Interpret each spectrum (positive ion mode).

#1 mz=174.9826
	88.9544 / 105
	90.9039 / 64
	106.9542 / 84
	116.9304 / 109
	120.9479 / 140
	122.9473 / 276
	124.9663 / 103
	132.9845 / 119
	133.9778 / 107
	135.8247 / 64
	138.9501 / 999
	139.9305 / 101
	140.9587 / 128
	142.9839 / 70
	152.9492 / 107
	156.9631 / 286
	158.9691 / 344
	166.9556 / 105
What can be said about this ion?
Likely inorganic or metal-containing ion. Estimated probability 0.80. Elutes at 63 s.

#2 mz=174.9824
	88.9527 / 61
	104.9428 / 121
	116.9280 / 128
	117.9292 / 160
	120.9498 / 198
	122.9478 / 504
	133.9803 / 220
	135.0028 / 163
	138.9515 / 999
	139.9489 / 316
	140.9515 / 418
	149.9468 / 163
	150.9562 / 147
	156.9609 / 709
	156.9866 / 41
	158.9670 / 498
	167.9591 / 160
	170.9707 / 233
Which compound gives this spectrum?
Likely inorganic or metal-containing ion. This scan alone may not settle the call. Estimated probability 0.65. Elutes at 96 s.

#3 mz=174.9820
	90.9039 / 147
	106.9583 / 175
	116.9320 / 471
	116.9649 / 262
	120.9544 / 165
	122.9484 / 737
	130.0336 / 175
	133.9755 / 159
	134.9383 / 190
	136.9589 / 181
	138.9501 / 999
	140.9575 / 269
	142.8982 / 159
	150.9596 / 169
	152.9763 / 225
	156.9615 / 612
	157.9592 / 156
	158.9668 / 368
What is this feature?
Likely inorganic or metal-containing ion. This scan alone may not settle the call. Estimated probability 0.78. Elutes at 129 s.

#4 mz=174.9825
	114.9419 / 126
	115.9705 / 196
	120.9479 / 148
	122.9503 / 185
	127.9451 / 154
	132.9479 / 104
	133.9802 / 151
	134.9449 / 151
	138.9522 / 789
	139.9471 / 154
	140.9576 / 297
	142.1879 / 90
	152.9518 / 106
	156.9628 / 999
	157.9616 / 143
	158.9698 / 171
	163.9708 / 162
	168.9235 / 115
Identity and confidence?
Likely inorganic or metal-containing ion. This scan alone may not settle the call. Estimated probability 0.78. Elutes at 131 s.

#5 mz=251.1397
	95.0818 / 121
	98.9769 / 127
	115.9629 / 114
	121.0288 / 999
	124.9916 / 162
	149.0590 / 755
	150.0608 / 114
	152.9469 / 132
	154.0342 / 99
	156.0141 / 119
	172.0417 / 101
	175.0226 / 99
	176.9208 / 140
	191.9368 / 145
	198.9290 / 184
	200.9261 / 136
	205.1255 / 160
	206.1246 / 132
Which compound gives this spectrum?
Best ion formula, uncertain: C13H19N2O3+. Elutes at 288 s.

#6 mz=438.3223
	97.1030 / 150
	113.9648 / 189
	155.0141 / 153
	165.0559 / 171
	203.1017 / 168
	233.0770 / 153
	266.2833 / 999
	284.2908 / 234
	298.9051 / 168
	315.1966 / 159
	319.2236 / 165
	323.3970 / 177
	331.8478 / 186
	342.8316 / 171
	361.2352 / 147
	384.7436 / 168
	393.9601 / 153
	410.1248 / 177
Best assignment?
Best ion formula, uncertain: C25H44NO5+. Some main peaks are unassigned, so the spectrum may be mixed. Elutes at 381 s.

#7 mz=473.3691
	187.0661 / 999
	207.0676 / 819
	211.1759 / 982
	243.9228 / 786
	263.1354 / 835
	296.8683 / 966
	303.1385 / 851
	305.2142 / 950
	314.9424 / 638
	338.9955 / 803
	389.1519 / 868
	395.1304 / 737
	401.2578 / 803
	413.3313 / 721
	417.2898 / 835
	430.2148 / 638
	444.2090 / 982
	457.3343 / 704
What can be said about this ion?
Best ion formula, uncertain: C30H49O4+. This scan alone may not settle the call. Elutes at 415 s.

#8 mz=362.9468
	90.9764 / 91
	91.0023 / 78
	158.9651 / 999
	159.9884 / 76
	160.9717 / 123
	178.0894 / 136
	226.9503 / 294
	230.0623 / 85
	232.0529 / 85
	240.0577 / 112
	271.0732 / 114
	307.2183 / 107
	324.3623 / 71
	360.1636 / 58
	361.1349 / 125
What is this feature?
Likely inorganic or metal-containing ion. Estimated probability 0.80. Elutes at 592 s.

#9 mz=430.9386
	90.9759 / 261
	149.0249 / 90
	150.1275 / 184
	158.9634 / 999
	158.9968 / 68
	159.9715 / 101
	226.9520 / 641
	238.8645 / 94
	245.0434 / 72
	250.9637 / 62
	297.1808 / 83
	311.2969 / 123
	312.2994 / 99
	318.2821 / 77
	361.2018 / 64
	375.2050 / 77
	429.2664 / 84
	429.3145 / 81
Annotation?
Likely inorganic or metal-containing ion. Estimated probability 0.80. Elutes at 597 s.

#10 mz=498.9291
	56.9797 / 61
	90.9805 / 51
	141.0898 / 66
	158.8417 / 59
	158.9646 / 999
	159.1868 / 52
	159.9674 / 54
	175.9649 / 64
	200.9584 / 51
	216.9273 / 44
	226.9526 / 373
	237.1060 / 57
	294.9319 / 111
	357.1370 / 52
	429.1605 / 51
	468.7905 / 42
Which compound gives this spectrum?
Likely inorganic or metal-containing ion. This scan alone may not settle the call. Estimated probability 0.76. Elutes at 614 s.

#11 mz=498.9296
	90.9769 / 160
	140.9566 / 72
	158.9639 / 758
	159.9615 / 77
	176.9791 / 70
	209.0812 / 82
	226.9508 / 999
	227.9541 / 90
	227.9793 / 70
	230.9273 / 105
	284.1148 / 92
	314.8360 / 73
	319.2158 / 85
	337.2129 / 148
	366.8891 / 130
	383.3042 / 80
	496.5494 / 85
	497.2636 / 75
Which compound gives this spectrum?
Likely inorganic or metal-containing ion. This scan alone may not settle the call. Estimated probability 0.77. Elutes at 615 s.

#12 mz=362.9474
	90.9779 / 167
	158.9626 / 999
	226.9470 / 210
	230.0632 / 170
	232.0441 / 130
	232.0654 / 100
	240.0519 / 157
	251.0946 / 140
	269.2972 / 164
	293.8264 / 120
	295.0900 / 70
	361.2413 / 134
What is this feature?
Likely inorganic or metal-containing ion. Estimated probability 0.80. Elutes at 624 s.

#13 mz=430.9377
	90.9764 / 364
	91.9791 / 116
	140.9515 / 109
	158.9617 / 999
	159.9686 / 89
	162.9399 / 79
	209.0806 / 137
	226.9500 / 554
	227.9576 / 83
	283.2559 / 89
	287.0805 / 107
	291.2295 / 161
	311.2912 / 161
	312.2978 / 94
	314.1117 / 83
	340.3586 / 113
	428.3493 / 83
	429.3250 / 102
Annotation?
Likely inorganic or metal-containing ion. Estimated probability 0.80. Elutes at 627 s.

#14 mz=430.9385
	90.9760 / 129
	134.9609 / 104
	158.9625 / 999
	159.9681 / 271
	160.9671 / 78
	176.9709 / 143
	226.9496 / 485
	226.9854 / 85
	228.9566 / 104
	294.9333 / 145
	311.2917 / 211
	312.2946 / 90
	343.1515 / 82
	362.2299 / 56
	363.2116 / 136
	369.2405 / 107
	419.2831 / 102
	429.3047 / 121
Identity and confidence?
Likely inorganic or metal-containing ion. Estimated probability 0.80. Elutes at 630 s.

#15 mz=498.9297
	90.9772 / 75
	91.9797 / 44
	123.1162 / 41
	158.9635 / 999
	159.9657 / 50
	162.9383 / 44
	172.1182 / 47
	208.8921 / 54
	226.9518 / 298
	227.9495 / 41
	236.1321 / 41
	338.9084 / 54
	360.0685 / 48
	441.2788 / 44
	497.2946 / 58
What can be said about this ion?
Likely inorganic or metal-containing ion. Estimated probability 0.80. Elutes at 649 s.

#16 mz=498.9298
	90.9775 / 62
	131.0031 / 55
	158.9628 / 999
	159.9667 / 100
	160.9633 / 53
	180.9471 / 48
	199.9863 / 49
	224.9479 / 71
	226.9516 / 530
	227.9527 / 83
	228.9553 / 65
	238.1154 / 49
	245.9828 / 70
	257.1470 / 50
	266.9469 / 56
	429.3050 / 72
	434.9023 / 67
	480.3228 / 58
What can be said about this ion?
Likely inorganic or metal-containing ion. Estimated probability 0.80. Elutes at 650 s.

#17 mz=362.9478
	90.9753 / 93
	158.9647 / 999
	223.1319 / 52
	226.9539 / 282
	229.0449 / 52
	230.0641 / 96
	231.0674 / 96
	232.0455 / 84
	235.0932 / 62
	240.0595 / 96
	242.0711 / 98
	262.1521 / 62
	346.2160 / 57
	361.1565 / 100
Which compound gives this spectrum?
Likely inorganic or metal-containing ion. Estimated probability 0.80. Elutes at 656 s.

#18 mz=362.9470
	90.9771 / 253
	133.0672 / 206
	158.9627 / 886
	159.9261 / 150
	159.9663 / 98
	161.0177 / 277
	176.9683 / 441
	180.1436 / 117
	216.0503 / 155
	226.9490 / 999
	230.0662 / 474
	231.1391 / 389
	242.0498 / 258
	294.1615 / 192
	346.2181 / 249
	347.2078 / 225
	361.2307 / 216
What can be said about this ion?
Likely inorganic or metal-containing ion. This scan alone may not settle the call. Estimated probability 0.78. Elutes at 657 s.

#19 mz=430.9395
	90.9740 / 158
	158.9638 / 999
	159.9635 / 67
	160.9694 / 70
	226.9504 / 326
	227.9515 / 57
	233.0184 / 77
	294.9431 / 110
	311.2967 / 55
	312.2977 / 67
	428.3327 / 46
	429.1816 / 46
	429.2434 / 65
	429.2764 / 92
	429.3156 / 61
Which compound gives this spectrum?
Likely inorganic or metal-containing ion. This scan alone may not settle the call. Estimated probability 0.78. Elutes at 663 s.

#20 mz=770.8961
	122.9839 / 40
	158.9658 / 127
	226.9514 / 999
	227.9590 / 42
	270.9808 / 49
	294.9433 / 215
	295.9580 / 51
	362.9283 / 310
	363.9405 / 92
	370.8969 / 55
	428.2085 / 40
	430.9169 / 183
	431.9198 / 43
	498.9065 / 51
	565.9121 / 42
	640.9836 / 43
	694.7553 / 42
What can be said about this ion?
Probably not a sample metabolite as such: salt cluster ion, C12H22O20P2Na8K+. Estimated probability 0.59. Elutes at 675 s.

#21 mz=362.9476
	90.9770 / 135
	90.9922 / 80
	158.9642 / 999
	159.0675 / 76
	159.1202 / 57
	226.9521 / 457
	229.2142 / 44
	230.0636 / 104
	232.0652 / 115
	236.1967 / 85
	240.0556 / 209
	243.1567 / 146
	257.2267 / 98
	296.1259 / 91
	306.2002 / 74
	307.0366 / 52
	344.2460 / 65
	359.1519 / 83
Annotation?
Likely inorganic or metal-containing ion. Estimated probability 0.80. Elutes at 692 s.

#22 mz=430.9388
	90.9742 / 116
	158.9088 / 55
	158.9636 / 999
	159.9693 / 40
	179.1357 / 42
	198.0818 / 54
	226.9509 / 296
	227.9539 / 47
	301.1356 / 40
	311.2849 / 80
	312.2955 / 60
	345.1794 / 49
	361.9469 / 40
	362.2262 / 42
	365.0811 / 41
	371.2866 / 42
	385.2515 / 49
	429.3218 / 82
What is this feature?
Likely inorganic or metal-containing ion. Estimated probability 0.80. Elutes at 695 s.

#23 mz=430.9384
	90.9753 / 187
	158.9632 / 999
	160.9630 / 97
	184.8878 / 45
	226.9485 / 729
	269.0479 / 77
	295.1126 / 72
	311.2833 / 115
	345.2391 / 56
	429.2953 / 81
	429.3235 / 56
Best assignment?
Likely inorganic or metal-containing ion. Estimated probability 0.80. Elutes at 696 s.

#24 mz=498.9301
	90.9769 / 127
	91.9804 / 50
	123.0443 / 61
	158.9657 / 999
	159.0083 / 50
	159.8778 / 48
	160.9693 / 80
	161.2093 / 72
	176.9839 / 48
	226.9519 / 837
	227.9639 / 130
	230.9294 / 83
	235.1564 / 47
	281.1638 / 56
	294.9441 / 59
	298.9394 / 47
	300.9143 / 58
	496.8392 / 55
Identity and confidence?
Likely inorganic or metal-containing ion. Estimated probability 0.80. Elutes at 716 s.

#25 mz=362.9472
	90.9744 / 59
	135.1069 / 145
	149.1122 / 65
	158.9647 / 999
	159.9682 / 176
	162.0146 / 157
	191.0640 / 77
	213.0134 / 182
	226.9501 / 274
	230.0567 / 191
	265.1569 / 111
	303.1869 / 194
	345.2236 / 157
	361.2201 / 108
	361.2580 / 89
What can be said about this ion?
Likely inorganic or metal-containing ion. This scan alone may not settle the call. Estimated probability 0.71. Elutes at 722 s.

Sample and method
Organism or sample type: Acropora yongei
MS platform: maXis
Preparation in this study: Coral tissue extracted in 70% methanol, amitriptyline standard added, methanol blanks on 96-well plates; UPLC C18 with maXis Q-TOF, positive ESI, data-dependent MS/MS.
Sample metadata: material: coral tissue extract; method: C18 UPLC, positive ESI, maXis Q-TOF; extract: 70% methanol
Study: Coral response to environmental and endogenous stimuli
